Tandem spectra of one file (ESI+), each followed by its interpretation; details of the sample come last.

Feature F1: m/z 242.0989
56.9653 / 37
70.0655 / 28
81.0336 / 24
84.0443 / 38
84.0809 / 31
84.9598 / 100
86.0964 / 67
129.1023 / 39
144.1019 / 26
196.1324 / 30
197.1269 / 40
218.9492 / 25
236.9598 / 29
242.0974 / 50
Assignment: Ion formula probably C9H17NNaO5+. Another ion of the same compound would help confirm this. Eluted at 1.8 min.

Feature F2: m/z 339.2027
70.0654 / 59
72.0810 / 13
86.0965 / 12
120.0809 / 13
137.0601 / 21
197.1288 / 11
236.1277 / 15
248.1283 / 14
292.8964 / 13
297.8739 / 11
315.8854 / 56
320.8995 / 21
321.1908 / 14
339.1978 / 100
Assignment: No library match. No confident formula. Fragments with one fitting formula: 137.0601 C8H9O2+, 120.0809 C8H10N+, 86.0965 C5H12N+, 72.0810 C4H10N+, 70.0654 C4H8N+. Possible markers: 120.0809 (phenylalanine immonium), 86.0965 (leucine or isoleucine immonium), 70.0654 (proline immonium). Eluted at 1.8 min.

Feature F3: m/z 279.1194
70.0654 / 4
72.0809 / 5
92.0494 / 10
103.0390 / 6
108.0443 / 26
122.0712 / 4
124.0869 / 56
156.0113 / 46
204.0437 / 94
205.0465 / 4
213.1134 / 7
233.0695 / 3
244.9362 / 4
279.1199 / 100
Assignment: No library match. No confident formula. Fragments with one fitting formula: 124.0869 C6H10N3+, 103.0390 C4H7O3+. Eluted at 2.4 min.

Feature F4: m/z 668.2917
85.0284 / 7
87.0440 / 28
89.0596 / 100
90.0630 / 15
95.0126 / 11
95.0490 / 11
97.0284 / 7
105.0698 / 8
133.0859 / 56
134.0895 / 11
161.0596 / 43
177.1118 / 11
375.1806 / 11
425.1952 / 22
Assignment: Ion formula probably C32H46NO14+. Eluted at 2.9 min.
Possible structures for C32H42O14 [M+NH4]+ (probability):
CC1(C)OC2CC(=O)OCC23C1CC(=O)C1(C)C3CCC(C)(C(OC2OC(CO)C(O)C(O)C2O)c2ccoc2)C12OC2C(=O)O (0.38)
Ichangin 4-glucoside, CC(C)(O)C1CC(=O)C2(C)C(CCC3(C)C(c4ccoc4)OC(=O)C4OC432)C12COC(=O)CC2OC1OC(CO)C(O)C(O)C1O (0.04)
not listed (0.58)
Peak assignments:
m/z 85.0284 C4H5O2+
m/z 87.0440 C4H7O2+
m/z 89.0596 C4H9O2+
m/z 95.0126 C5H3O2+
m/z 95.0490 C6H7O+
m/z 97.0284 C5H5O2+
m/z 105.0698 C8H9+
m/z 161.0596 C10H9O2+
m/z 177.1118 C8H17O4+
m/z 375.1806 C21H27O6+
m/z 425.1952 C25H29O6+

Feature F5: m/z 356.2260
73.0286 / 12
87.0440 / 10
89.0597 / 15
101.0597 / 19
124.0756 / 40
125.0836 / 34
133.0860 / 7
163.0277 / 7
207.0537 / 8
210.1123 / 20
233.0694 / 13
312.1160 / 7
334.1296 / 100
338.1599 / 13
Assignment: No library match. No confident formula. Fragments with one fitting formula: 124.0756 C7H10NO+, 101.0597 C5H9O2+, 89.0597 C4H9O2+, 87.0440 C4H7O2+, 73.0286 C3H5O2+. Possible markers: 89.0597 (polyethylene glycol unit). Eluted at 3.0 min.

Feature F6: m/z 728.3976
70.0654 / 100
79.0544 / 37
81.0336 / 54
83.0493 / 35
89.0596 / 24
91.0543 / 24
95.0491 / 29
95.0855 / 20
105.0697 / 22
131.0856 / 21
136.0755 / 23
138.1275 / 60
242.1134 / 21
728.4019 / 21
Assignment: Ion formula probably C36H54N7O9+. Eluted at 4.0 min.
Possible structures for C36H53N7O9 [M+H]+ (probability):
CC(C)CC1NC(=O)C(Cc2ccc(O)cc2)NC(=O)CNC(=O)C(CO)NC(=O)C2CCCN2C(=O)C2CCCN2C(=O)C(CC(C)C)NC1=O (0.30)
Citrusin III, CC(C)CC1NC(=O)C2CCCN2C(=O)C(CO)NC(=O)CNC(=O)C(Cc2ccc(O)cc2)NC(=O)C2CCCN2C(=O)C(CC(C)C)NC1=O (0.11)
not listed (0.59)
Peak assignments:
m/z 70.0654 C4H8N+
m/z 79.0544 C6H7+
m/z 81.0336 C5H5O+
m/z 83.0493 C5H7O+
m/z 91.0543 C7H7+
m/z 95.0491 C6H7O+
m/z 95.0855 C7H11+
m/z 105.0697 C8H9+
m/z 131.0856 C10H11+
m/z 136.0755 C8H10NO+
m/z 138.1275 C9H16N+
m/z 242.1134 C10H16N3O4+
m/z 728.4019 C36H54N7O9+ (precursor)

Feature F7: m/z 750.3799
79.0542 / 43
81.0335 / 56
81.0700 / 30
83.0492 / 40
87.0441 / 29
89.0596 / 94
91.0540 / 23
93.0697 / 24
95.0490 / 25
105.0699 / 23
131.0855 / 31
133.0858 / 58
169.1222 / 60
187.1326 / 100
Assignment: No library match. No confident formula. Fragments with one fitting formula: 131.0855 C10H11+, 105.0699 C8H9+, 95.0490 C6H7O+, 93.0697 C7H9+, 91.0540 C7H7+, 89.0596 C4H9O2+, 87.0441 C4H7O2+, 83.0492 C5H7O+, 81.0700 C6H9+, 81.0335 C5H5O+, 79.0542 C6H7+. Possible markers: 91.0540 (benzyl or tropylium), 89.0596 (polyethylene glycol unit). Eluted at 4.0 min.

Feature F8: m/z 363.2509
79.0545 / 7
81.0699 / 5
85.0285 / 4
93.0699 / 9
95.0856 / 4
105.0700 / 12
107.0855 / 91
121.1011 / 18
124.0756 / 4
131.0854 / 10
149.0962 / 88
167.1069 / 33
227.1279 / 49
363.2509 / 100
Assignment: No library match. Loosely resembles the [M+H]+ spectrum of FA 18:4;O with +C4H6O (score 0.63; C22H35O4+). Candidate ion formulas, none certain: C22H35O4+ 0.28. Fragments with one fitting formula: 149.0962 C10H13O+, 131.0854 C10H11+, 121.1011 C9H13+, 107.0855 C8H11+, 105.0700 C8H9+, 93.0699 C7H9+, 81.0699 C6H9+, 79.0545 C6H7+. Eluted at 4.1 min.

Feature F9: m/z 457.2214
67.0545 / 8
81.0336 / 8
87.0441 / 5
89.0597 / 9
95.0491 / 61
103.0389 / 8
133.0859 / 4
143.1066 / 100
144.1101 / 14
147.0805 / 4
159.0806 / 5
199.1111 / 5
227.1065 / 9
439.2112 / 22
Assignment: Ion formula probably C26H33O7+. Eluted at 4.4 min.
Peak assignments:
m/z 67.0545 C5H7+
m/z 81.0336 C5H5O+
m/z 87.0441 C4H7O2+
m/z 95.0491 C6H7O+
m/z 103.0389 C4H7O3+
m/z 143.1066 C8H15O2+
m/z 159.0806 C11H11O+
m/z 199.1111 C14H15O+
m/z 227.1065 C15H15O2+
m/z 439.2112 C26H31O6+ (H2O lost)

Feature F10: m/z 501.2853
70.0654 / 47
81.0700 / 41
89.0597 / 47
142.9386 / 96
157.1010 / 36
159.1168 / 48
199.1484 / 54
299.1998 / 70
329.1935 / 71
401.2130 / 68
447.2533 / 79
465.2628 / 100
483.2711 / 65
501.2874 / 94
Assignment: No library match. No confident formula. Precursor loses 2 H2O to 465.2628, 3 H2O to 447.2533. Fragments with one fitting formula: 159.1168 C12H15+, 157.1010 C12H13+, 89.0597 C4H9O2+, 81.0700 C6H9+, 70.0654 C4H8N+. Possible markers: 89.0597 (polyethylene glycol unit), 70.0654 (proline immonium). Eluted at 5.1 min.

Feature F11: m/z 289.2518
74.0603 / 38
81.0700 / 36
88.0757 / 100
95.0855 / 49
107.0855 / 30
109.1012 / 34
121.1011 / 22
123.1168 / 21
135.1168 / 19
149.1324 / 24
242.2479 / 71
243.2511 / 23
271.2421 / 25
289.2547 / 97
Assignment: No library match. No confident formula. Precursor loses H2O to 271.2421. Fragments with one fitting formula: 149.1324 C11H17+, 135.1168 C10H15+, 123.1168 C9H15+, 121.1011 C9H13+, 109.1012 C8H13+, 107.0855 C8H11+, 95.0855 C7H11+, 88.0757 C4H10NO+, 81.0700 C6H9+, 74.0603 C3H8NO+. Eluted at 5.1 min.

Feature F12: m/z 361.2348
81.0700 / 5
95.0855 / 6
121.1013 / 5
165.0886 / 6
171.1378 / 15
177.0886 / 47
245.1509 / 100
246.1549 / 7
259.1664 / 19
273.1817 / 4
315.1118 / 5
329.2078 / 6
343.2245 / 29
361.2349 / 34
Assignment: Ion formula probably C20H34NaO4+. Eluted at 5.2 min.
Peak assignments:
m/z 81.0700 C6H9+
m/z 95.0855 C7H11+
m/z 121.1013 C9H13+
m/z 165.0886 C8H14NaO2+
m/z 171.1378 C10H19O2+
m/z 177.0886 C9H14NaO2+
m/z 245.1509 C14H22NaO2+
m/z 259.1664 C15H24NaO2+
m/z 273.1817 C16H26NaO2+ (C4H8O2 lost)
m/z 329.2078 C19H30NaO3+ (CH4O lost)
m/z 343.2245 C20H32NaO3+ (H2O lost)
m/z 361.2349 C20H34NaO4+ (precursor)

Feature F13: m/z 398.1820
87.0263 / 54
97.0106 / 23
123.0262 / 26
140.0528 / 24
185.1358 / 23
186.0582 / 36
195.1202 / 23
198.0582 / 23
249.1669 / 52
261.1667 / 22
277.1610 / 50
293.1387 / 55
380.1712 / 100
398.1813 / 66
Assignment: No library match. Candidate ion formulas, none certain: C20H32NO3S2+ 0.77. Under C20H32NO3S2+: assigned ions: 380.1712 C20H30NO2S2+, 293.1387 C17H25S2+, 277.1610 C17H25OS+, 261.1667 C17H25S+, 249.1669 C16H25S+, 198.0582 C9H12NO2S+, 195.1202 C12H19S+, 186.0582 C8H12NO2S+, 185.1358 C11H21S+, 140.0528 C7H10NS+, 123.0262 C7H7S+, 97.0106 C5H5S+, 87.0263 C4H7S+. Precursor loses H2O to 380.1712. Eluted at 5.2 min.

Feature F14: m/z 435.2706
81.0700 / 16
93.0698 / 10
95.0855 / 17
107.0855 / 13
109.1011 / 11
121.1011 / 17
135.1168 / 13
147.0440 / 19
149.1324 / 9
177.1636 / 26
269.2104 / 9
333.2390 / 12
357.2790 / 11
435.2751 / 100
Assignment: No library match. No confident formula. Fragments with one fitting formula: 149.1324 C11H17+, 135.1168 C10H15+, 121.1011 C9H13+, 109.1011 C8H13+, 107.0855 C8H11+, 95.0855 C7H11+, 93.0698 C7H9+, 81.0700 C6H9+. Eluted at 5.7 min.

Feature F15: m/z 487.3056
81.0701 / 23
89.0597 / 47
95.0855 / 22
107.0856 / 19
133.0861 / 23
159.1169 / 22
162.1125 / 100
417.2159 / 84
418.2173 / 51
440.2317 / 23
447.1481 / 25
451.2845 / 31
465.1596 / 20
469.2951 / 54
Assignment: Ion formula probably C29H43O6+. Eluted at 6.1 min.
Peak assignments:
m/z 81.0701 C6H9+
m/z 95.0855 C7H11+
m/z 107.0856 C8H11+
m/z 159.1169 C12H15+
m/z 451.2845 C29H39O4+ (2 H2O lost)
m/z 469.2951 C29H41O5+ (H2O lost)

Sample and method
Organism or sample type: Homo sapiens
Instrument: Q Exactive
Study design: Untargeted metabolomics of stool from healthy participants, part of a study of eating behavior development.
Clinical group: healthy
Extract: ethanol-water (9:1)
Material: stool
Method: C18 RP-UHPLC, Q Exactive, positive mode
Dataset: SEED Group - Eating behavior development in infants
